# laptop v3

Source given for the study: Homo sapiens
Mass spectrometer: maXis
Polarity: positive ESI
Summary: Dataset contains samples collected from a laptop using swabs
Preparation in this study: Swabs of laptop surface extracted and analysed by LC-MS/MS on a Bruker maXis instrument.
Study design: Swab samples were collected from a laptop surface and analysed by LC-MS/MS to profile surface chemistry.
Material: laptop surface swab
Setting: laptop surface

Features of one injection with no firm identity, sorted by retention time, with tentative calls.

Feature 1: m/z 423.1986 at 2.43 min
97.0271=7
108.0621=10
118.0522=7
119.0503=8
120.0527=7
123.0472=9
124.0488=7
139.0006=9 = C4H4NaO4+
139.0395=12 = C7H7O3+
142.9078=8
163.0932=6
165.0647=8
174.9841=7 = C3H4NaO7+
181.0169=6
183.0640=6 = C9H11O4+
201.0263=7
205.0836=6 = C10H14NaO3+
207.1022=6 = C12H15O3+
220.2597=6
221.0484=6
221.0791=10 = C10H14NaO4+
223.0930=100 = C10H16NaO4+
223.1349=8
224.0982=27
225.0828=10
225.1089=53 = C10H18NaO4+ (C10H14O4 lost)
227.0980=9
237.1013=8
239.1360=10
245.0745=8
253.1015=7
257.0689=7
269.0825=7
291.0918=9
293.1250=7
404.0981=7
Best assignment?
Best ion formula, uncertain: C20H32NaO8+. A better scan would help confirm this.

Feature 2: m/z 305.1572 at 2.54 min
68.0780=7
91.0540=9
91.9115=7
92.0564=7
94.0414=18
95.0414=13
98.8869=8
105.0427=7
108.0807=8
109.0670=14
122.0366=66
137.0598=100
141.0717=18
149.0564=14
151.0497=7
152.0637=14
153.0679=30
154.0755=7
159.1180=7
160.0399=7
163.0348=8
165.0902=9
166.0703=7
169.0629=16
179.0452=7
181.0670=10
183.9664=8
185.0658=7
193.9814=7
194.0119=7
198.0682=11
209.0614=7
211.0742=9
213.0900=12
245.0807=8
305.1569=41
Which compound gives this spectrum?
Small ions: 108.0807 C7H10N+, 91.0540 C7H7+.

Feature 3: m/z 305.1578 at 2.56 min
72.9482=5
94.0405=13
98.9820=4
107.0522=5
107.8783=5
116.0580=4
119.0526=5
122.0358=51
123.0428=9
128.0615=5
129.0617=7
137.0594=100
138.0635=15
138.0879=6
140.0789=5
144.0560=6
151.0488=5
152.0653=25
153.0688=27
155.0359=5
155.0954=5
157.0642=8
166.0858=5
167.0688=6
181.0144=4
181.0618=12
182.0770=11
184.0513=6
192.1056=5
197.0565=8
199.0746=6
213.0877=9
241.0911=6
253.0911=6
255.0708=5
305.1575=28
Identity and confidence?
Tentative formulas, best first: C18H25O2S+ 0.11.

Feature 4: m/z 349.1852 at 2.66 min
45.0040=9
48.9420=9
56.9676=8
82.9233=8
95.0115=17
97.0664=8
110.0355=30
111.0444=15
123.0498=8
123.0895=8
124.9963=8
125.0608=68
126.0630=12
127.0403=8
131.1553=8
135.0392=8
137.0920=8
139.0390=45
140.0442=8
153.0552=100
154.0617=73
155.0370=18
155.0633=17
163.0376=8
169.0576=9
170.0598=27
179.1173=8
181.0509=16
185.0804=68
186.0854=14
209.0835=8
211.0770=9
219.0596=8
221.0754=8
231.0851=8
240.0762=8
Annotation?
Small ions: 153.0552 C8H9O3+, 111.0444 C6H7O2+.

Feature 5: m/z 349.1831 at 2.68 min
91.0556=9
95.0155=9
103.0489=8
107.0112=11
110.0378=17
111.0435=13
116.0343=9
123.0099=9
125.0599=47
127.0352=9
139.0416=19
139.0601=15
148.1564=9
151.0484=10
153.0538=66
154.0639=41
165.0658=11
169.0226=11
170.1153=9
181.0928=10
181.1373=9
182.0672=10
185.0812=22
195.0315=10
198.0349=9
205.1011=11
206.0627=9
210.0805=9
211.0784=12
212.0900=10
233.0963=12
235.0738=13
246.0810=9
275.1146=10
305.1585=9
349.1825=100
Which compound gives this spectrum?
Small ions: 148.1564 C5H18N5+, 125.0599 C7H9O2+, 116.0343 C4H6NO3+.

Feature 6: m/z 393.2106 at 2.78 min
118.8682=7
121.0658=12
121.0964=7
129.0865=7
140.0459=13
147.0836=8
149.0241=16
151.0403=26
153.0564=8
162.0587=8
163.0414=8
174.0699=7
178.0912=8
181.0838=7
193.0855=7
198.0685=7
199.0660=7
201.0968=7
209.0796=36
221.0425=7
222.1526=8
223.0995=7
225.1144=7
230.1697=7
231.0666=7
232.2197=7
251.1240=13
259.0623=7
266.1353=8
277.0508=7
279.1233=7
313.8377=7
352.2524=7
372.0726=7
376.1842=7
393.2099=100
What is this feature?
Neutral losses: NH3 to 376.1842. Small ions: 121.0964 C4H13N2O2+, 121.0658 C8H9O+.

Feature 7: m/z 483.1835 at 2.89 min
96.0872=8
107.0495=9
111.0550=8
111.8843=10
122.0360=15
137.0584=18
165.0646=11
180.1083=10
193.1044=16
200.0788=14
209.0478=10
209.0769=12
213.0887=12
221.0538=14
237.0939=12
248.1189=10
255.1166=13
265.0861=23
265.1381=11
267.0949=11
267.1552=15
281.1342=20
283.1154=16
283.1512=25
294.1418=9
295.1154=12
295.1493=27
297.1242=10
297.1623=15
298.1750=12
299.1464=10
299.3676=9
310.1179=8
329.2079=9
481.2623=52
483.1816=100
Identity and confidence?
Small ions: 111.0550 C5H7N2O+, 107.0495 C7H7O+.

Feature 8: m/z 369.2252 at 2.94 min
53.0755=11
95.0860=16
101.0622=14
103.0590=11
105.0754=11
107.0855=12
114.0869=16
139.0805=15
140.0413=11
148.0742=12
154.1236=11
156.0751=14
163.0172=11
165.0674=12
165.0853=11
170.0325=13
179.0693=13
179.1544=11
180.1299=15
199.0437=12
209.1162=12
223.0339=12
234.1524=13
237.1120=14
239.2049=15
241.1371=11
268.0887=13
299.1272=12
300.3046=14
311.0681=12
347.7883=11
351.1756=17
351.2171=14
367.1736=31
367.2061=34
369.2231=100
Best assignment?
Best ion formula, uncertain: C18H34NaO6+. This spectrum alone may not be enough to confirm it.

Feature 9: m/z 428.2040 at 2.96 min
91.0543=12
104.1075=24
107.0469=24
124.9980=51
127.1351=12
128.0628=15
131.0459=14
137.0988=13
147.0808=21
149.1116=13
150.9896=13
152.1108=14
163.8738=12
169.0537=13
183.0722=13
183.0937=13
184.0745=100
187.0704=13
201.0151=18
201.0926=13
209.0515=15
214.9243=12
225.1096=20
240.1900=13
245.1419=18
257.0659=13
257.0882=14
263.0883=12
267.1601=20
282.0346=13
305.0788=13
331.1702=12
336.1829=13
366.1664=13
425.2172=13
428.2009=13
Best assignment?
Small ions: 104.1075 C5H14NO+, 91.0543 C7H7+.

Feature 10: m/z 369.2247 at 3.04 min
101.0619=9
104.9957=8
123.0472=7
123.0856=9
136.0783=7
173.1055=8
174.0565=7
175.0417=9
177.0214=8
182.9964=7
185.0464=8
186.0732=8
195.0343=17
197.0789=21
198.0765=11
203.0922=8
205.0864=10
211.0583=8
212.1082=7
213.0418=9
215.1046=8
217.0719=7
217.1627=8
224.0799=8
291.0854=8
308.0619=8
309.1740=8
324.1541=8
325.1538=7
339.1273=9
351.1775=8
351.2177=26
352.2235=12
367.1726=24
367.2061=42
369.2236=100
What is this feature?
Best ion formula, uncertain: C18H34NaO6+.

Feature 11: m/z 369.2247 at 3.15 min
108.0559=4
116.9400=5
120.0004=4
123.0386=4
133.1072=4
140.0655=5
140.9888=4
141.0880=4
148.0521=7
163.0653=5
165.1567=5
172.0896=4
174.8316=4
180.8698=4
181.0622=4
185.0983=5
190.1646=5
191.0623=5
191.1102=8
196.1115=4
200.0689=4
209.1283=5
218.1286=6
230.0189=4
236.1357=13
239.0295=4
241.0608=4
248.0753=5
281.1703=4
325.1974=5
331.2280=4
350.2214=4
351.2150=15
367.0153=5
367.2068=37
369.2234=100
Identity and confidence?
Neutral losses: H2O to 351.2150.

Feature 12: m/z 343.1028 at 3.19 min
97.0277=4 = C5H5O2+
105.0336=6 = C7H5O+
108.0210=6
110.0382=8
123.0063=5
125.0216=7
125.0580=5
138.0320=6
140.0473=6
142.0252=5
151.0505=4
153.0169=3
153.0535=13 = C8H9O3+ (C7H10O6 lost)
165.0510=3
177.0980=4
181.0490=100 = C9H9O4+ (C6H10O5 lost)
182.0498=12
184.0359=4
193.0759=4
225.1177=4
229.0756=3
239.0719=3
341.1997=3
What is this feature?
Best ion formula, uncertain: C15H19O9+.

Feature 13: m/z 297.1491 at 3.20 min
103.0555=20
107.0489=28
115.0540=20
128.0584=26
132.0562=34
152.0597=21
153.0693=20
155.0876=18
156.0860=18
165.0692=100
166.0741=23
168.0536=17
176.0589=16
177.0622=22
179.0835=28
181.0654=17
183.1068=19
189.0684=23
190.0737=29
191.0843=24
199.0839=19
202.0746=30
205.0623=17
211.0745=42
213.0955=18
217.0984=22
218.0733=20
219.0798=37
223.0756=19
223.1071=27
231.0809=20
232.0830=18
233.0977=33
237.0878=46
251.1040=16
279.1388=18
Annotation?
Ion formula C19H21O3+; adduct and structure open. Much of the strong signal is not assigned to this ion.

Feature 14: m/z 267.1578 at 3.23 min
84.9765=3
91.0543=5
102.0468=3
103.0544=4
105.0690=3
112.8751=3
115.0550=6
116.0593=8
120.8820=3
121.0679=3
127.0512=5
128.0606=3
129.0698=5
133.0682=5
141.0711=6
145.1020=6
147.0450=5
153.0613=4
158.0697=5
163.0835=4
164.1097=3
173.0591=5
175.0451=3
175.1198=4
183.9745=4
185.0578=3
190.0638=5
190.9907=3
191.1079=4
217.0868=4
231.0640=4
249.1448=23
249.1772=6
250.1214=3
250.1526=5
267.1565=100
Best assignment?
Small ions: 105.0690 C8H9+, 103.0544 C8H7+, 91.0543 C7H7+.

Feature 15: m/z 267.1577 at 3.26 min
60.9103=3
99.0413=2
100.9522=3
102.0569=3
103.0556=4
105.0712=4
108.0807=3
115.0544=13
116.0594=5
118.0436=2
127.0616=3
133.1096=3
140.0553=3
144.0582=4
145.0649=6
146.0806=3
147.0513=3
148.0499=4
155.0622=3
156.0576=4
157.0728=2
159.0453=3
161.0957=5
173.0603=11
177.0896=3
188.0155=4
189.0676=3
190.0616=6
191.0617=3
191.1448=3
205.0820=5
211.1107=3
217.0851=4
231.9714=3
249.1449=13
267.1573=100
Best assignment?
Best ion formula, uncertain: C15H23O4+. A better scan would help confirm this.
